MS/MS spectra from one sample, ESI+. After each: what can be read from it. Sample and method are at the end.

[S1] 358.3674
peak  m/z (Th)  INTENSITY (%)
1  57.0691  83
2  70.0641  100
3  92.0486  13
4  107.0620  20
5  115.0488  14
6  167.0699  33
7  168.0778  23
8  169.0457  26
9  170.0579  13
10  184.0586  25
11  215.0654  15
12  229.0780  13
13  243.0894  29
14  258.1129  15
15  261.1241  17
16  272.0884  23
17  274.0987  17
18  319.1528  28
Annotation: Best ion formula, uncertain: C22H48NO2+. Much of the strong signal is not assigned to this ion. Retention 168 s.

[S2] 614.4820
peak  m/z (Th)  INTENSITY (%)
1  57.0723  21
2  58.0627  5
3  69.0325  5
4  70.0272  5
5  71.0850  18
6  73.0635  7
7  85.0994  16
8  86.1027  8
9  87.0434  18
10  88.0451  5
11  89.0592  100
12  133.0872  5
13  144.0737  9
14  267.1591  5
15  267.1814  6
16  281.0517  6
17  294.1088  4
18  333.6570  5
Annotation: Ion C31H68NO10+, likely [M+NH4]+ of C31H64O10; structure open. Class: Organooxygen compounds. Confidence 0.74. Retention 156 s.
Assigned peaks: m/z 267.1591 C15H23O4+; m/z 89.0592 C4H9O2+; m/z 87.0434 C4H7O2+; m/z 85.0994 C6H13+; m/z 73.0635 C4H9O+; m/z 71.0850 C5H11+; m/z 69.0325 C4H5O+
Chance of each structure for C31H64O10 [M+NH4]+: CCCCCCCCCCCCCOCCOCCOCCOCCOCCOCCOCCOCCOCCO (0.43); none of these (0.57)

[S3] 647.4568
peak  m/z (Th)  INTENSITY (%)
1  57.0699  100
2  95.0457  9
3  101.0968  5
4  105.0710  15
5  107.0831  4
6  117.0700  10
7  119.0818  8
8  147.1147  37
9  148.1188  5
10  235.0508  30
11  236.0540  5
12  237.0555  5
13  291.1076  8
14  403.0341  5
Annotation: Fragments with one fitting formula: 117.0700 C9H9+, 57.0699 C4H9+. No formula scored well. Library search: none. Retention 180 s.

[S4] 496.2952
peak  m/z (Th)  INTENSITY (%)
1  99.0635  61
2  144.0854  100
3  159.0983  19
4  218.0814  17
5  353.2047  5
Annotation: Best ion formula, uncertain: C28H44NNaO3P+. Another ion of the same compound would help confirm this. Much of the strong signal is not assigned to this ion. Retention 175 s.

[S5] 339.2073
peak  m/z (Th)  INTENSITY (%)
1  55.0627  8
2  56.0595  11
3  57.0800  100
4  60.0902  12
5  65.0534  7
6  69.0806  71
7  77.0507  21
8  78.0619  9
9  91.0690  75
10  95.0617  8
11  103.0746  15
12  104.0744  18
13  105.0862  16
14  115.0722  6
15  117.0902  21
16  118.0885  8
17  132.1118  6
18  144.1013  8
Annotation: Best ion formula, uncertain: C21H27N2O2+. This scan alone may not settle the call. Much of the strong signal is not assigned to this ion. Retention 151 s.

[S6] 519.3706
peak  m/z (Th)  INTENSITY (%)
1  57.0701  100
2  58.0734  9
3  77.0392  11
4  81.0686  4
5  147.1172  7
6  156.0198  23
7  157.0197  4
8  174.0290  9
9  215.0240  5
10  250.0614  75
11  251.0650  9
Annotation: Fragments with one fitting formula: 147.1172 C11H15+, 77.0392 C6H5+, 57.0701 C4H9+. No formula scored well. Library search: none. Retention 174 s.

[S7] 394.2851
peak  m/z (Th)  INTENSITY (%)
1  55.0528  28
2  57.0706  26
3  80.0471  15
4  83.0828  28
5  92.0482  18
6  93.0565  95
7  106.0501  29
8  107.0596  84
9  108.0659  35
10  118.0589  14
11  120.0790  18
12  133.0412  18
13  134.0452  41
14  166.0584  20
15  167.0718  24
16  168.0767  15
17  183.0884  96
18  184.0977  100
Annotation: Fragments with one fitting formula: 57.0706 C4H9+, 55.0528 C4H7+. No formula scored well. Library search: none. Retention 160 s.

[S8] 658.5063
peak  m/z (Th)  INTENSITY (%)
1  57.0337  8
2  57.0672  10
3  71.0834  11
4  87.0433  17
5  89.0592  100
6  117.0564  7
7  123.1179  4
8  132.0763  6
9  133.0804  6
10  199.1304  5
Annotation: Ion C33H72NO11+, likely [M+NH4]+ of C33H68O11; structure open. This scan alone may not settle the call. Confidence 0.91. Retention 156 s.
Assigned peaks: m/z 199.1304 C11H19O3+; m/z 123.1179 C9H15+; m/z 89.0592 C4H9O2+; m/z 87.0433 C4H7O2+; m/z 57.0337 C3H5O+
Chance of each structure for C33H68O11 [M+NH4]+: C13-Alcohol-10-ethoxylate, CCCCCCCCCCCCCOCCOCCOCCOCCOCCOCCOCCOCCOCCOCCO (0.47); CC(C)CCCCCCCCCCOCCOCCOCCOCCOCCOCCOCCOCCOCCOCCO (0.05); none of these (0.48)

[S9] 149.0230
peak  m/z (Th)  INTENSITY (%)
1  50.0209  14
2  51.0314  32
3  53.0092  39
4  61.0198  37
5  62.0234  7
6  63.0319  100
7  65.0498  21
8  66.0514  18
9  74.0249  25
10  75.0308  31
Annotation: Best ion formula, uncertain: C8H5O3+. Much of the strong signal is not assigned to this ion. Retention 182 s.

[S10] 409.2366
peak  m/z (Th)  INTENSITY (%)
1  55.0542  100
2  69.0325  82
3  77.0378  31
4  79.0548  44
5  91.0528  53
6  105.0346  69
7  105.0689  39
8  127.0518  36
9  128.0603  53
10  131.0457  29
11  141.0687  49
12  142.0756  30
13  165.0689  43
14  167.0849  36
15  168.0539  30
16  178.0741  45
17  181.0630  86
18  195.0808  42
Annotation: Fragments with one fitting formula: 79.0548 C6H7+, 55.0542 C4H7+. No formula scored well. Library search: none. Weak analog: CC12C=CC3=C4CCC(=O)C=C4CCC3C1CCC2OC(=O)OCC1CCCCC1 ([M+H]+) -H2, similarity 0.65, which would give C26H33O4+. Retention 140 s.

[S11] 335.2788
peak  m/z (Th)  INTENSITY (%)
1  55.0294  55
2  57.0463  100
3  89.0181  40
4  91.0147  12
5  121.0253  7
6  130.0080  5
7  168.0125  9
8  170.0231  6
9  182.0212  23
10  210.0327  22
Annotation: Best ion formula, uncertain: C18H39O5+. This scan alone may not settle the call. Much of the strong signal is not assigned to this ion. Retention 142 s.

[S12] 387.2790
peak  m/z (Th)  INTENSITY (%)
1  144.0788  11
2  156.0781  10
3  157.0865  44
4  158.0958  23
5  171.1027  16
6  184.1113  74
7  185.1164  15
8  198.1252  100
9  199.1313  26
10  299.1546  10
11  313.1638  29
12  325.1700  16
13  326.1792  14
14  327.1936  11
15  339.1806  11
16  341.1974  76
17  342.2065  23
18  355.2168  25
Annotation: Best ion formula, uncertain: C27H35N2+. Confidence 0.59. Retention 174 s.
Assigned peaks: m/z 198.1252 C14H16N+; m/z 184.1113 C13H14N+; m/z 158.0958 C11H12N+; m/z 144.0788 C10H10N+

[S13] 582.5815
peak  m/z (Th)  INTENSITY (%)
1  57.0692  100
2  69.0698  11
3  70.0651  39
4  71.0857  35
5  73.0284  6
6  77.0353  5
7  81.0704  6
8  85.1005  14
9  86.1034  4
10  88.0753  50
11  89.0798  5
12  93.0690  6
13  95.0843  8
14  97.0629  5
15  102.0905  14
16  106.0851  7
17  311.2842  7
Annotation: Tentative formulas, best first: C37H76NO3+ (score 0.72, explains 84%). The first would be C37H75NO3 as [M+H]+. If C37H76NO3+: fragment formulas: 106.0851 C4H12NO2+, 102.0905 C5H12NO+, 97.0629 C6H9O+, 95.0843 C7H11+, 93.0690 C7H9+, 88.0753 C4H10NO+, 85.1005 C6H13+, 81.0704 C6H9+, 73.0284 C3H5O2+, 71.0857 C5H11+, 70.0651 C4H8N+, 69.0698 C5H9+, 57.0692 C4H9+. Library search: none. Retention 142 s.

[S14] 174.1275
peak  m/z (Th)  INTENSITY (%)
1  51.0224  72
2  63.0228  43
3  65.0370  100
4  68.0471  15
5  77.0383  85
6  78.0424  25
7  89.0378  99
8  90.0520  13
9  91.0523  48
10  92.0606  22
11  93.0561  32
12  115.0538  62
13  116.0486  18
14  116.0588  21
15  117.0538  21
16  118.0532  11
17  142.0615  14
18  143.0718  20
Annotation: [M+H]+ of C12H15N; best candidate, uncertain: 2,2,4-Trimethyl-1,2-dihydroquinoline, CC1=CC(C)(C)Nc2ccccc21. Confidence 0.54. Retention 169 s.
Assigned peaks: m/z 116.0486 C8H6N+; m/z 115.0538 C9H7+; m/z 89.0378 C7H5+; m/z 77.0383 C6H5+; m/z 65.0370 C5H5+; m/z 63.0228 C5H3+; m/z 51.0224 C4H3+
Chance of each structure for C12H15N [M+H]+: 2,2,4-Trimethyl-1,2-dihydroquinoline, CC1=CC(C)(C)Nc2ccccc21 (0.54); none of these (0.46)

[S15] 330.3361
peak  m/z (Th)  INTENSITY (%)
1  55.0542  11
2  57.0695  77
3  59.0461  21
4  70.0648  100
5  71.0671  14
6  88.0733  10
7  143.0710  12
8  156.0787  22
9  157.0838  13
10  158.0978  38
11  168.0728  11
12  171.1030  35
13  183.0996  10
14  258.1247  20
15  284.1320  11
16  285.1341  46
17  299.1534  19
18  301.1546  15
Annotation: Best ion formula, uncertain: C20H44NO2+. Retention 147 s.

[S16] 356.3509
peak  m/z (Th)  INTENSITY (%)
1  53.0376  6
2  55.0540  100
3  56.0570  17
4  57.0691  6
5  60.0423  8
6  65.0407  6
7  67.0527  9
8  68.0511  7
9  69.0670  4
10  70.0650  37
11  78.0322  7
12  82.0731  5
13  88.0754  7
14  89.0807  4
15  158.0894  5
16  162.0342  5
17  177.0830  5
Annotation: [M+H]+ of C22H45NO2; probably n-oleyldiethanolamine, CCCCCCCCC=CCCCCCCCCN(CCO)CCO or a near isomer. Confidence 0.71. Retention 155 s.
Assigned peaks: m/z 88.0754 C4H10NO+; m/z 70.0650 C4H8N+; m/z 67.0527 C5H7+; m/z 57.0691 C4H9+; m/z 55.0540 C4H7+; m/z 53.0376 C4H5+
Chance of each structure for C22H45NO2 [M+H]+: n-oleyldiethanolamine, CCCCCCCCC=CCCCCCCCCN(CCO)CCO (0.71); none of these (0.29)

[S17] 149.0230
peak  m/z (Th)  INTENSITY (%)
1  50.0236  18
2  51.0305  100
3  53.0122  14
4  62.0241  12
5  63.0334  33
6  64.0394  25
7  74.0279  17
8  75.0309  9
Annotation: Best ion formula, uncertain: C8H5O3+. Much of the strong signal is not assigned to this ion. Retention 150 s.

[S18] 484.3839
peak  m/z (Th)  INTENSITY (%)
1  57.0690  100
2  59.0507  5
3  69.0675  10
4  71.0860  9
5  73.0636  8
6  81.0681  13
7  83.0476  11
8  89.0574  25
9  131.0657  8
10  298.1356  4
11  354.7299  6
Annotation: Ion C24H54NO8+, likely [M+NH4]+ of C24H50O8; structure open. Confidence 0.87. Retention 140 s.
Assigned peaks: m/z 83.0476 C5H7O+; m/z 81.0681 C6H9+; m/z 73.0636 C4H9O+; m/z 71.0860 C5H11+; m/z 57.0690 C4H9+
Chance of each structure for C24H50O8 [M+NH4]+: CCCCCCCCCCOCCOCCOCCOCCOCCOCCOCCO (0.50); CC(C)CCCCCCCOCCOCCOCCOCCOCCOCCOCCO (0.05); CCCCCCCCOCCOCCOCCOCCOCCOCCOCCOCC (0.04); none of these (0.41)

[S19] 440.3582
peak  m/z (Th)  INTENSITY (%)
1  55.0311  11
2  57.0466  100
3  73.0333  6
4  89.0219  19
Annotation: Best ion formula, uncertain: C22H50NO7+. This scan alone may not settle the call. Much of the strong signal is not assigned to this ion. Retention 140 s.

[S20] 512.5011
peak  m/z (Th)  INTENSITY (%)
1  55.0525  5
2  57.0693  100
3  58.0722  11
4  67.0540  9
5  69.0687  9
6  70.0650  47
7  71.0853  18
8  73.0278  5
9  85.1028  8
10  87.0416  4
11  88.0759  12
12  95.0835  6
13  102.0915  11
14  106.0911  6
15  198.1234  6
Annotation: Tentative formulas, best first: C32H66NO3+ (score 0.72, explains 73%). If C32H66NO3+: main product ions: 102.0915 C5H12NO+, 88.0759 C4H10NO+, 73.0278 C3H5O2+, 71.0853 C5H11+, 70.0650 C4H8N+, 69.0687 C5H9+, 67.0540 C5H7+, 57.0693 C4H9+, 55.0525 C4H7+. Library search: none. Retention 180 s.

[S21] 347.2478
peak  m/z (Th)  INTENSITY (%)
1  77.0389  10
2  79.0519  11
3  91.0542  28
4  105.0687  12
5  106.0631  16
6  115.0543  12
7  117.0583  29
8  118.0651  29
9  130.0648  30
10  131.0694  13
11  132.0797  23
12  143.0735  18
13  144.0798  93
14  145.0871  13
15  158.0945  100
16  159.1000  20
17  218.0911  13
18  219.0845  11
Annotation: Best ion formula, uncertain: C24H31N2+. Confidence 0.57. Retention 162 s.
Assigned peaks: m/z 158.0945 C11H12N+; m/z 144.0798 C10H10N+; m/z 132.0797 C9H10N+; m/z 130.0648 C9H8N+; m/z 118.0651 C8H8N+; m/z 115.0543 C9H7+; m/z 105.0687 C8H9+; m/z 91.0542 C7H7+; m/z 77.0389 C6H5+
Chance of each structure for C24H30N2 [M+H]+: CC1=CC(C)(C)Nc2ccc(C3(C)CC(C)(C)Nc4ccccc43)cc21 (0.16); none of these (0.84)

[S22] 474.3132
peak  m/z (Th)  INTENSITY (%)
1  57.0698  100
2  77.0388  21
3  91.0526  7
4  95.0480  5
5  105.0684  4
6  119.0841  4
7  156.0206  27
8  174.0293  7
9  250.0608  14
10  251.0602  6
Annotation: Best ion formula, uncertain: C28H45NO3P+. Confidence 0.79. Retention 174 s.
Assigned peaks: m/z 250.0608 C12H13NO3P+; m/z 174.0293 C6H9NO3P+; m/z 119.0841 C9H11+; m/z 105.0684 C8H9+; m/z 91.0526 C7H7+; m/z 77.0388 C6H5+; m/z 57.0698 C4H9+
Chance of each structure for C28H44NO3P [M+H]+: CC(C)(C)c1ccc(OP(N)(=O)Oc2ccc(C(C)(C)C)cc2C(C)(C)C)c(C(C)(C)C)c1 (in silico) (0.15); none of these (0.85)

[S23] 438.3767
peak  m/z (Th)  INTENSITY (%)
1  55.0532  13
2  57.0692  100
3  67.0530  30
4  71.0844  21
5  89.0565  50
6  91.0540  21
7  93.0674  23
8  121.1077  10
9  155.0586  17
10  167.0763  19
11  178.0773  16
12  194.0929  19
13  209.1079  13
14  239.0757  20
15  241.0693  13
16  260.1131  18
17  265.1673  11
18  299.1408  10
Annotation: The ion is C23H52NO6+. This scan alone may not settle the call. Retention 161 s.

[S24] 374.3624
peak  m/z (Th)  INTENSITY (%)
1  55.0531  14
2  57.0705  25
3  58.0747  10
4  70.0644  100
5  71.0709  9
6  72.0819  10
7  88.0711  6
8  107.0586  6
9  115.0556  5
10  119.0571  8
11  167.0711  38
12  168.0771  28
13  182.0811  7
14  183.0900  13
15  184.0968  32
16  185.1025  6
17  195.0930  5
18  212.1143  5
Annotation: Best ion formula, uncertain: C22H48NO3+. Another ion of the same compound would help confirm this. Confidence 0.51. Retention 147 s.
Assigned peaks: m/z 72.0819 C4H10N+; m/z 70.0644 C4H8N+; m/z 57.0705 C4H9+; m/z 55.0531 C4H7+

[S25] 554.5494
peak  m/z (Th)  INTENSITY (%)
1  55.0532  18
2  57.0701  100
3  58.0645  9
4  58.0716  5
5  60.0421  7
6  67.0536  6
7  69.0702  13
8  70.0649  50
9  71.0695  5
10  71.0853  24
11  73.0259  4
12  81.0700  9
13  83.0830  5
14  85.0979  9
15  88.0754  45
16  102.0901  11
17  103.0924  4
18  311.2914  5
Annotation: Best ion formula, uncertain: C35H72NO3+. Confidence 0.88. Retention 171 s.
Assigned peaks: m/z 311.2914 C20H39O2+; m/z 81.0700 C6H9+; m/z 71.0853 C5H11+; m/z 69.0702 C5H9+; m/z 67.0536 C5H7+; m/z 57.0701 C4H9+; m/z 55.0532 C4H7+

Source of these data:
Organism: Antarctic bacteria
MS platform: Agilent QTOF
Treatment: sodium nitroprusside (SNP)
Data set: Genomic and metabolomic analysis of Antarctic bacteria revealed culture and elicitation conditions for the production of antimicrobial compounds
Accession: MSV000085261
